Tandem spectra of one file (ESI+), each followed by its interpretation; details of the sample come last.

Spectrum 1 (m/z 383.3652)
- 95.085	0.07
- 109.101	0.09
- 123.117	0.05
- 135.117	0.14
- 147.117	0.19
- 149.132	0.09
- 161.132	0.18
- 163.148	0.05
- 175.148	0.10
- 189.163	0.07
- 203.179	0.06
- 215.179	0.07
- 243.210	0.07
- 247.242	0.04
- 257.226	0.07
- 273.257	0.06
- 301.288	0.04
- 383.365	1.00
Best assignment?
Composition C28H47+; not identified further. Class: Steroids and steroid derivatives. Confidence 1.00. Observed at 1733 s.
Candidates, with the chance of each: 30% Campesterol, CC(C)C(C)CCC(C)C1CCC2C3CC=C4CC(O)CCC4(C)C3CCC12C as [M+H-H2O]+ | 4% 6alpha-hydroxycampestanol, CC(C)C(C)CCC(C)C1CCC2C3CC(O)C4CC(O)CCC4(C)C3CCC12C as [M+H-2H2O]+ | 66% other
Peak assignments: 95.085: C7H11+ | 109.101: C8H13+ | 123.117: C9H15+ | 135.117: C10H15+ | 147.117: C11H15+ | 149.132: C11H17+ | 161.132: C12H17+ | 163.148: C12H19+ | 175.148: C13H19+ | 189.163: C14H21+ | 203.179: C15H23+ | 215.179: C16H23+ | 243.210: C18H27+ | 247.242: C18H31+ | 257.226: C19H29+ | 273.257: C20H33+ | 301.288: C22H37+ | 383.365: C28H47+ (precursor)

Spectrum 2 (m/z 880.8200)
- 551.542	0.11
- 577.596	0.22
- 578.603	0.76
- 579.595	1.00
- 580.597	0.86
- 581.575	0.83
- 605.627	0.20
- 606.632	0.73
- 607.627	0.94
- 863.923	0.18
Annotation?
Tentative composition C55H108NO6+. What was isolated is the M+2 isotope of that ion. Observed at 1736 s.

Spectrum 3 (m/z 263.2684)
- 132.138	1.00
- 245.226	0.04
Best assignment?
Tentative composition C14H35N2O2+. Confidence 0.74. Observed at 1741 s.
Peak assignments: 132.138: C7H18NO+

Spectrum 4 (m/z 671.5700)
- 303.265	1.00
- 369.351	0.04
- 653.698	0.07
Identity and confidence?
Likely the lipid CE 18:2 (C45H76O2, [M+Na]+). A better scan would help confirm this. Confidence 0.71. Observed at 1745 s.
Peak assignments: 303.265: C19H36NaO+ | 369.351: C27H45+

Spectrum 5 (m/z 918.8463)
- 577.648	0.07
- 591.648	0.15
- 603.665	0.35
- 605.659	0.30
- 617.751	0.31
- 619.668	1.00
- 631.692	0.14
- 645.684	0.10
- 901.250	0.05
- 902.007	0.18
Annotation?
Tentative composition C58H112NO6+. Observed at 1748 s.

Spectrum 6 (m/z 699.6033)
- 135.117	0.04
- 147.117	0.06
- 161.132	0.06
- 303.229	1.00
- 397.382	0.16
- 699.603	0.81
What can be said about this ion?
Likely SE 29:1/18:2, CCCCCC=CCC=CCCCCCCCC(=O)OC1CCC2(C)C(=CCC3C2CCC2(C)C(C(C)CCC(CC)C(C)C)CCC32)C1 or a close isomer (C47H80O2, [M+Na]+). Class: Steroids and steroid derivatives. Confidence 0.79. Observed at 1749 s.
Candidates for C47H80O2 [M+Na]+, with the chance of each: 79% SE 29:1/18:2, CCCCCC=CCC=CCCCCCCCC(=O)OC1CCC2(C)C(=CCC3C2CCC2(C)C(C(C)CCC(CC)C(C)C)CCC32)C1 | 21% other
Peak assignments: 135.117: C10H15+ | 147.117: C11H15+ | 161.132: C12H17+ | 303.229: C18H32NaO2+ | 397.382: C29H49+ | 699.603: C47H80NaO2+ (precursor)

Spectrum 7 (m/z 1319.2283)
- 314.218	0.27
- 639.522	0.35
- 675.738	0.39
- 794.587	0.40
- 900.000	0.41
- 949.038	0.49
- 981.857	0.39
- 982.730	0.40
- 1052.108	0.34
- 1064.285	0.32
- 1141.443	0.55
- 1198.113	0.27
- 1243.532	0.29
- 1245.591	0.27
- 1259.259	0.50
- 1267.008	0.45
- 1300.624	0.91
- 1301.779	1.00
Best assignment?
Tentative composition C90H160NO4+. Another ion of the same compound would help confirm this. Observed at 1759 s.

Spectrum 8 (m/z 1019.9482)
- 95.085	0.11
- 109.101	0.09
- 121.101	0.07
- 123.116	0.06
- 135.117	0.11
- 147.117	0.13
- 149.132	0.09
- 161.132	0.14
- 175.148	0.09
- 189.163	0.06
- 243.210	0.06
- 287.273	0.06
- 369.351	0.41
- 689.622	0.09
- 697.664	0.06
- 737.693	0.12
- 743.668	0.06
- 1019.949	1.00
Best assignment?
C72H123O2+; most likely C72H122O2 as [M+H]+. No structure assigned. A better scan would help confirm this. Confidence 0.71. Observed at 1759 s.
Candidates for C72H122O2 [M+H]+, with the chance of each: 25% CC(C)CCCC(C)C1CCC2C3CC=C4CC(CCCCCCCCC=CCCCCCCCC(=O)OC5CCC6(C)C(=CCC7C6CCC6(C)C(C(C)CCCC(C)C)CCC76)C5)CCC4(C)C3CCC12C | 75% other
Peak assignments: 95.085: C7H11+ | 109.101: C8H13+ | 121.101: C9H13+ | 123.116: C9H15+ | 135.117: C10H15+ | 147.117: C11H15+ | 149.132: C11H17+ | 161.132: C12H17+ | 175.148: C13H19+ | 189.163: C14H21+ | 243.210: C18H27+ | 287.273: C21H35+ | 369.351: C27H45+ | 689.622: C48H81O2+ | 697.664: C51H85+ | 737.693: C54H89+ | 743.668: C52H87O2+ | 1019.949: C72H123O2+ (precursor)

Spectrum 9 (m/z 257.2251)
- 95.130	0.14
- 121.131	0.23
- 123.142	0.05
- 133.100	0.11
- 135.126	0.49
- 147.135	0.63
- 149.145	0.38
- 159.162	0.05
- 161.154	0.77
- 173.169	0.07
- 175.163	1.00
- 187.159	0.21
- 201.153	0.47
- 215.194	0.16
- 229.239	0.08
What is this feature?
Composition C19H29+; not identified further. A better scan would help confirm this. Some main peaks are unassigned, so the spectrum may be mixed. Observed at 1762 s.

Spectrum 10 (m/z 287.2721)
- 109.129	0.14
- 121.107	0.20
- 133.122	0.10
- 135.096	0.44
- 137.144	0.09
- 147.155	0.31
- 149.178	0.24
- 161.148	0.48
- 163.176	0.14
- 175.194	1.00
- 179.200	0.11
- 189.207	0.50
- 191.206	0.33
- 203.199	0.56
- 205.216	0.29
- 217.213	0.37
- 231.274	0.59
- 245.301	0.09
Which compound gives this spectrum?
Composition C21H35+; not identified further. A better scan would help confirm this. Some main peaks are unassigned, so the spectrum may be mixed. Observed at 1764 s.

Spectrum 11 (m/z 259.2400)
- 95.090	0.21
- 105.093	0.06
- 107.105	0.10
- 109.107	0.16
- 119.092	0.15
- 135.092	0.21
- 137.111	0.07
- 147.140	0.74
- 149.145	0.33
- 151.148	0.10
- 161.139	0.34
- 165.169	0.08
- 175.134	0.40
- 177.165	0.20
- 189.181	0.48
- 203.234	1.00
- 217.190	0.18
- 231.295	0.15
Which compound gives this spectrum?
Composition C19H31+; not identified further. A better scan would help confirm this. Some main peaks are unassigned, so the spectrum may be mixed. Observed at 1764 s.

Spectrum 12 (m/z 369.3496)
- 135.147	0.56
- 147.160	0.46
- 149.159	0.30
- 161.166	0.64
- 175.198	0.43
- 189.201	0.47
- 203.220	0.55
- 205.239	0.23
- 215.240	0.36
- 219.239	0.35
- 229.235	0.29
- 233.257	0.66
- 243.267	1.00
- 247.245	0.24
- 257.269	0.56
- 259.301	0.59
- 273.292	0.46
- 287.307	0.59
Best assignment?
Tentative composition C27H45+. A better scan would help confirm this. Some main peaks are unassigned, so the spectrum may be mixed. Observed at 1766 s.

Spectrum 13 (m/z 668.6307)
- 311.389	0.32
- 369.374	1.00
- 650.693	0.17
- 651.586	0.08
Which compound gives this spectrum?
Tentative composition C45H82NO2+. A better scan would help confirm this. Observed at 1766 s.

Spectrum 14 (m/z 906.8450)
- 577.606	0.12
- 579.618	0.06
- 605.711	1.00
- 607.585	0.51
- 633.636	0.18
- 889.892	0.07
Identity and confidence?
Tentative composition C57H112NO6+. A better scan would help confirm this. Some main peaks are unassigned, so the spectrum may be mixed. Observed at 1768 s.

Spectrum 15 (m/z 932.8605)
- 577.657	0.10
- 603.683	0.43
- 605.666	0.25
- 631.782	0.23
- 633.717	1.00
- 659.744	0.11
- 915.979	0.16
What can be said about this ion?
Composition C59H114NO6+; not identified further. A better scan would help confirm this. Observed at 1768 s.

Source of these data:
MS platform: LTQ Velos ETD
Study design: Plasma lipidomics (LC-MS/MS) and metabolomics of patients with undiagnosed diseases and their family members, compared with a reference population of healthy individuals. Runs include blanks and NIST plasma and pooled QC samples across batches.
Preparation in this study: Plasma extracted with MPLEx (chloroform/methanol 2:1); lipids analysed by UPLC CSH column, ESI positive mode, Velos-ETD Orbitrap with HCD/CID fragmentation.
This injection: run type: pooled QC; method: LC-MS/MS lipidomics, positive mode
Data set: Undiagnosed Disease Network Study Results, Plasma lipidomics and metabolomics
